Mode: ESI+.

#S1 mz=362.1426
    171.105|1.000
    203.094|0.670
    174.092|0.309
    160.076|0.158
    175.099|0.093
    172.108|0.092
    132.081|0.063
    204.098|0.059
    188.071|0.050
Ranked ion formulas (unconfirmed): C19H24NO4S+, score 0.62. The first would be C19H23NO4S as [M+H]+. If C19H24NO4S+: assigned ions: 160.076 C10H10NO+, 132.081 C9H10N+. RT = 33.9 min

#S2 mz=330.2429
    107.050|1.000 (C7H7O+)
    163.112|0.881 (C11H15O+ (loss of C10H17NO))
    268.264|0.698
    57.071|0.406 (C4H9+)
    98.985|0.306
    201.092|0.223 (C13H13O2+ (loss of C8H19N))
    108.045|0.195 (C6H6NO+)
    269.267|0.190
    95.086|0.182 (C7H11+)
    69.071|0.179 (C5H9+)
    71.086|0.162 (C5H11+)
    116.053|0.161
    83.086|0.159 (C6H11+)
    109.102|0.149 (C8H13+)
    97.102|0.127 (C7H13+)
    172.116|0.124
    88.022|0.118
    57.034|0.105 (C3H5O+)
    85.102|0.104 (C6H13+)
    81.071|0.098 (C6H9+)
    60.045|0.086 (C2H6NO+)
    118.049|0.085
    207.086|0.085
    123.117|0.082 (C9H15+)
    203.094|0.082
    173.119|0.078
    113.060|0.078 (C6H9O2+)
    111.117|0.077 (C8H15+)
Tentative composition C21H32NO2+. (p = 0.86). RT = 33.9 min

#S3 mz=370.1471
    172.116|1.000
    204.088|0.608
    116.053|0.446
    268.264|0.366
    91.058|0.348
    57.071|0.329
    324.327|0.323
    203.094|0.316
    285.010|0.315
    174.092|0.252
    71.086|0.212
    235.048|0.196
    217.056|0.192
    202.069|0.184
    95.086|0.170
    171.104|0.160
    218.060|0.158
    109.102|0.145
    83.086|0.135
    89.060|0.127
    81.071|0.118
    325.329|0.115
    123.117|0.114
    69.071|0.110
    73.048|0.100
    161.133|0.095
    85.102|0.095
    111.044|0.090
Fragments with one fitting formula: 161.133 C12H17+, 123.117 C9H15+, 111.044 C6H7O2+, 109.102 C8H13+, 95.086 C7H11+, 89.060 C4H9O2+, 85.102 C6H13+, 83.086 C6H11+, 81.071 C6H9+, 71.086 C5H11+, 69.071 C5H9+, 57.071 C4H9+. RT = 33.9 min

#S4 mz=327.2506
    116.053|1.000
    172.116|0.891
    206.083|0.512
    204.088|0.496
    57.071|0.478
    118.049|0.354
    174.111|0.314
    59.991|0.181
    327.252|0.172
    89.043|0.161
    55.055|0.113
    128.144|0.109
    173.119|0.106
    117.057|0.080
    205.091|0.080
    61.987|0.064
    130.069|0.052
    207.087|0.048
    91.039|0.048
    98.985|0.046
Fragments with one fitting formula: 128.144 C8H18N+, 57.071 C4H9+, 55.055 C4H7+. RT = 33.9 min

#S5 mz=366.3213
    89.060|1.000
    133.086|0.362
    57.071|0.220 (C4H9+)
    85.102|0.206 (C6H13+)
    71.086|0.200 (C5H11+)
    195.123|0.188 (C8H19O5+ (loss of C11H25N))
    151.097|0.066 (C6H15O4+)
    177.112|0.054
    107.071|0.048 (C4H11O3+)
    174.091|0.046
Tentatively 2-[2-[2-(2-undecoxyethoxy)ethoxy]ethoxy]ethanol, CCCCCCCCCCCOCCOCCOCCOCCO or a related isomer (C19H40O5, [M+NH4]+). Likely class: Organooxygen compounds. (p = 0.52). RT = 33.9 min.
Chance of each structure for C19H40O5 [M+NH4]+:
- 30% 2-[2-[2-(2-undecoxyethoxy)ethoxy]ethoxy]ethanol, CCCCCCCCCCCOCCOCCOCCOCCO
- 4% 2-[2-[2-[2-(9-methyldecoxy)ethoxy]ethoxy]ethoxy]ethanol, CC(C)CCCCCCCCOCCOCCOCCOCCO
- 66% other

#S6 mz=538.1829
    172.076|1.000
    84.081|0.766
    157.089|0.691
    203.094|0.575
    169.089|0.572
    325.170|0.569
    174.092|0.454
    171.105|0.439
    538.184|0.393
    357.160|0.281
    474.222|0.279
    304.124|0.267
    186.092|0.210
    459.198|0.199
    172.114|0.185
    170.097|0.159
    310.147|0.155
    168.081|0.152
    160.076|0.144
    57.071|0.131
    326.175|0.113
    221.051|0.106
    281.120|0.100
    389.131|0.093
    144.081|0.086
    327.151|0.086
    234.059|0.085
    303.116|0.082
Fragments with one fitting formula: 144.081 C10H10N+, 84.081 C5H10N+, 57.071 C4H9+. Often a marker: 84.081 (lysine or pipecolate immonium); isomers are possible. RT = 33.9 min

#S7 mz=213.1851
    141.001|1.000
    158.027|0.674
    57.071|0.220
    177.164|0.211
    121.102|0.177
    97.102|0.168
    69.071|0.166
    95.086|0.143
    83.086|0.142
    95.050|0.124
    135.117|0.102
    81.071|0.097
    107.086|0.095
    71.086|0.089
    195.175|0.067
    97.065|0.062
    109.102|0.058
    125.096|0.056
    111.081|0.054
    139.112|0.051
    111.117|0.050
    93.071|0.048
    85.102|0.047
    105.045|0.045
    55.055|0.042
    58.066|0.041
Ion C13H25O2+, likely [M+H]+ of C13H24O2; structure open. Much of the strong signal is not assigned to this ion. RT = 33.9 min

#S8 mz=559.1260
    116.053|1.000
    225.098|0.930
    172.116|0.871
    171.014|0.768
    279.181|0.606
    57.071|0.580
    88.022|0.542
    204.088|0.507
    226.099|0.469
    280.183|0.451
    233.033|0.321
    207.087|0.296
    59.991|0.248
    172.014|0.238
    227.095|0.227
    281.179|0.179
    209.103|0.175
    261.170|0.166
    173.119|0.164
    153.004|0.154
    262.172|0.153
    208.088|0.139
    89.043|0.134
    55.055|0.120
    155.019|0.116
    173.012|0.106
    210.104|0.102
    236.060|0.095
Fragments with one fitting formula: 57.071 C4H9+, 55.055 C4H7+. RT = 33.9 min

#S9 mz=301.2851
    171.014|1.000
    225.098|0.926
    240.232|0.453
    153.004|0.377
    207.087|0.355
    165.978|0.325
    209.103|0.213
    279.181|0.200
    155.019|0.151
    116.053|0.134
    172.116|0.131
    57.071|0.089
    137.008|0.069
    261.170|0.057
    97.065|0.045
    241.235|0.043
Tentative composition C17H37N2O2+. This spectrum alone may not be enough to confirm it. RT = 33.9 min

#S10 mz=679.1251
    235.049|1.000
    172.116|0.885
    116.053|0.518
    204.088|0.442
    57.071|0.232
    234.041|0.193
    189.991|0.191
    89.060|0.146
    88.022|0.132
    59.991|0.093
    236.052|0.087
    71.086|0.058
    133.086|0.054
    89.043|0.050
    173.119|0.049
Fragments with one fitting formula: 89.060 C4H9O2+, 71.086 C5H11+, 57.071 C4H9+. RT = 33.9 min

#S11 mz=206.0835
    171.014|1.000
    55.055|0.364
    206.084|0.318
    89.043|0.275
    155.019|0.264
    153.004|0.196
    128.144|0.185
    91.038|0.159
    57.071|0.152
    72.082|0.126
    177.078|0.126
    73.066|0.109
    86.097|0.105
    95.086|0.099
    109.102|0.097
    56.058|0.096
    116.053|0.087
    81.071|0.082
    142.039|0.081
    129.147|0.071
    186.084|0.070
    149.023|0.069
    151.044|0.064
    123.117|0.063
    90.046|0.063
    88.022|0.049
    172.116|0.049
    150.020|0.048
Fragments with one fitting formula: 109.102 C8H13+, 95.086 C7H11+, 86.097 C5H12N+, 81.071 C6H9+, 73.066 C4H9O+, 72.082 C4H10N+, 57.071 C4H9+, 55.055 C4H7+. RT = 33.9 min

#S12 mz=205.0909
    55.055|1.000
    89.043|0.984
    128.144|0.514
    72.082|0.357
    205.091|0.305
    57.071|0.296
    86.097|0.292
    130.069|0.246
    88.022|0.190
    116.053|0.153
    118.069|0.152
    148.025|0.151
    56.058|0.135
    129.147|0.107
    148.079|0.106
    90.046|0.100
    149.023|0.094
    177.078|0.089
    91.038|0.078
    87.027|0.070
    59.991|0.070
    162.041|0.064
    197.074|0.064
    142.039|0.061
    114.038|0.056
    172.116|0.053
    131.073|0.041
Tentative composition C9H18NS2+. What was isolated is the M+1 isotope of that ion. (p = 0.90). RT = 33.9 min

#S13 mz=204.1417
    89.043|1.000 (C4H9S+ (loss of C6H13NO))
    55.055|0.934 (C4H7+ (loss of C6H15NOS))
    196.075|0.569
    128.144|0.488 (C8H18N+ (loss of C2H4OS))
    72.082|0.311 (C4H10N+ (loss of C6H12OS))
    86.097|0.275 (C5H12N+ (loss of C5H10OS))
    130.069|0.258 (C6H12NS+ (loss of C4H10O))
    57.071|0.249 (C4H9+ (loss of C6H13NOS))
    204.142|0.212 (C10H22NOS+ precursor)
    88.022|0.184 (C3H6NS+ (loss of C7H16O))
    148.025|0.179
    118.069|0.169 (C5H12NS+ (loss of C5H10O))
    163.089|0.162
    116.053|0.116 (C5H10NS+ (loss of C5H12O))
    188.062|0.107
    148.079|0.084 (C6H14NOS+ (loss of C4H8))
    162.041|0.072
    156.081|0.069
    59.991|0.062 (CH2NS+ (loss of C9H20O))
    87.027|0.056 (C4H7S+ (loss of C6H15NO))
    114.038|0.055
    56.058|0.044
Ion C10H22NOS+, likely [M+H]+ of C10H21NOS; structure open. (p = 0.85). RT = 33.9 min.
Chance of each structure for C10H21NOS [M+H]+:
- 31% Pebulate, CCCCN(CC)C(=O)SCCC
- 5% 2-methyl-4-(methylamino)-7-(methylsulfanyl)heptan-3-one, CNC(CCCSC)C(=O)C(C)C
- 4% 2-butylsulfanyl-2-ethylbutanamide, CCCCSC(CC)(CC)C(N)=O
- 60% other

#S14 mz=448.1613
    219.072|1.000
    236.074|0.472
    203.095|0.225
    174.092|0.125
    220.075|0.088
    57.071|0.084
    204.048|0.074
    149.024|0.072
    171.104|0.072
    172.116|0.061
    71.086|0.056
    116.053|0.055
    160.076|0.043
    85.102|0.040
Fragments with one fitting formula: 71.086 C5H11+, 57.071 C4H9+. RT = 33.9 min

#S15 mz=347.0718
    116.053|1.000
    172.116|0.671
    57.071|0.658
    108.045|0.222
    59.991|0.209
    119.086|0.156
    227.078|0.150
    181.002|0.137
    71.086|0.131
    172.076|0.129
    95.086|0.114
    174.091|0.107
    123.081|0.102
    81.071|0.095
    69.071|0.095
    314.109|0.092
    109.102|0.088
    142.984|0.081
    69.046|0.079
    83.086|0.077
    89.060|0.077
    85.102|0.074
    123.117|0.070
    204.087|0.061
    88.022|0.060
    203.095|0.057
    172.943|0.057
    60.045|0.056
Fragments with one fitting formula: 123.117 C9H15+, 123.081 C8H11O+, 119.086 C9H11+, 109.102 C8H13+, 108.045 C6H6NO+, 95.086 C7H11+, 89.060 C4H9O2+, 85.102 C6H13+, 83.086 C6H11+, 81.071 C6H9+, 71.086 C5H11+, 69.071 C5H9+, 69.046 C3H5N2+, 60.045 C2H6NO+, 57.071 C4H9+. RT = 33.9 min

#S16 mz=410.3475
    89.060|1.000
    133.086|0.425
    57.071|0.358 (C4H9+)
    71.086|0.223 (C5H11+)
    85.102|0.198 (C6H13+)
    116.053|0.121
    239.149|0.057 (C10H23O6+ (loss of C11H25N))
    174.091|0.054
    95.086|0.050 (C7H11+)
    121.029|0.049
    109.102|0.045 (C8H13+)
    172.116|0.044
Tentatively 2-[2-[2-[2-(2-undecoxyethoxy)ethoxy]ethoxy]ethoxy]ethanol, CCCCCCCCCCCOCCOCCOCCOCCOCCO or a related isomer (C21H44O6, [M+NH4]+). Likely class: Organooxygen compounds. (p = 0.52). RT = 33.9 min.
Chance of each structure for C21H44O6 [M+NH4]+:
- 33% 2-[2-[2-[2-(2-undecoxyethoxy)ethoxy]ethoxy]ethoxy]ethanol, CCCCCCCCCCCOCCOCCOCCOCCOCCO
- 6% CC(C)CCCCCCCCOCCOCCOCCOCCOCCO
- 5% CCCCCCCC(C)CCOCCOCCOCCOCCOCCO
- 5% CCC(C)CCCCCCCOCCOCCOCCOCCOCCO
- 51% other

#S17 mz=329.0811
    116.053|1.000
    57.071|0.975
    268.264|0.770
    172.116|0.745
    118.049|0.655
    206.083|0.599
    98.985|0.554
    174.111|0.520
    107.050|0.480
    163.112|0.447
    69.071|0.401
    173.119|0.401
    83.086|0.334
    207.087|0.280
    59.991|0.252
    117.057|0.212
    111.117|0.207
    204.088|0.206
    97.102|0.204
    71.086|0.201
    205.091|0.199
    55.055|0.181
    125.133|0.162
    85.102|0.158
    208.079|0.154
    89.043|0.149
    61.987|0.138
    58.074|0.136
Fragments with one fitting formula: 125.133 C9H17+, 111.117 C8H15+, 107.050 C7H7O+, 97.102 C7H13+, 85.102 C6H13+, 83.086 C6H11+, 71.086 C5H11+, 69.071 C5H9+, 57.071 C4H9+, 55.055 C4H7+. RT = 33.9 min

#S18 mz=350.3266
    89.060|1.000
    57.071|0.295 (C4H9+)
    133.086|0.288
    71.086|0.234 (C5H11+)
    85.102|0.194 (C6H13+)
    90.064|0.147
    174.092|0.097
    195.123|0.090
    134.090|0.086
    172.076|0.059
    151.097|0.053 (C6H15O4+ (loss of C13H29N))
    170.097|0.052
    107.071|0.051 (C4H11O3+)
    86.105|0.047
    209.048|0.045
    157.090|0.044
Tentatively 2-[2-(2-tridecoxyethoxy)ethoxy]ethanol, CCCCCCCCCCCCCOCCOCCOCCO or a related isomer (C19H40O4, [M+NH4]+). Likely class: Organooxygen compounds. (p = 0.52). RT = 33.9 min.
Chance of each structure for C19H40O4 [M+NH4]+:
- 52% 2-[2-(2-tridecoxyethoxy)ethoxy]ethanol, CCCCCCCCCCCCCOCCOCCOCCO
- 7% 2-[2-[2-(11-methyldodecoxy)ethoxy]ethoxy]ethanol, CC(C)CCCCCCCCCCOCCOCCOCCO
- 41% other

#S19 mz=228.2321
    228.233|1.000 (C14H30NO+ precursor)
    171.985|0.121
    57.071|0.042 (C4H9+ (loss of C10H21NO))
    69.071|0.025 (C5H9+ (loss of C9H21NO))
    83.086|0.023 (C6H11+ (loss of C8H19NO))
    71.086|0.021 (C5H11+ (loss of C9H19NO))
    95.086|0.019 (C7H11+ (loss of C7H19NO))
    108.045|0.018
    170.993|0.018
    97.102|0.016 (C7H13+ (loss of C7H17NO))
    85.102|0.014 (C6H13+ (loss of C8H17NO))
    109.102|0.011 (C8H13+ (loss of C6H17NO))
    81.071|0.010 (C6H9+ (loss of C8H21NO))
    116.107|0.009 (C6H14NO+ (loss of C8H16))
    55.055|0.009 (C4H7+ (loss of C10H23NO))
    111.117|0.009 (C8H15+ (loss of C6H15NO))
    151.039|0.008
    172.989|0.007
    93.070|0.006 (C7H9+ (loss of C7H21NO))
    102.092|0.006 (C5H12NO+ (loss of C9H18))
    111.081|0.006 (C7H11O+ (loss of C7H19N))
    67.055|0.006 (C5H7+ (loss of C9H23NO))
    107.086|0.006 (C8H11+ (loss of C6H19NO))
    135.117|0.005
    105.034|0.005
    130.123|0.005 (C7H16NO+ (loss of C7H14))
Tentative composition C14H30NO+. (p = 0.85). RT = 33.9 min

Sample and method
Source given for the study: environmental samples
Material: fracking fluid
Method: amino acid targeted analysis
Project: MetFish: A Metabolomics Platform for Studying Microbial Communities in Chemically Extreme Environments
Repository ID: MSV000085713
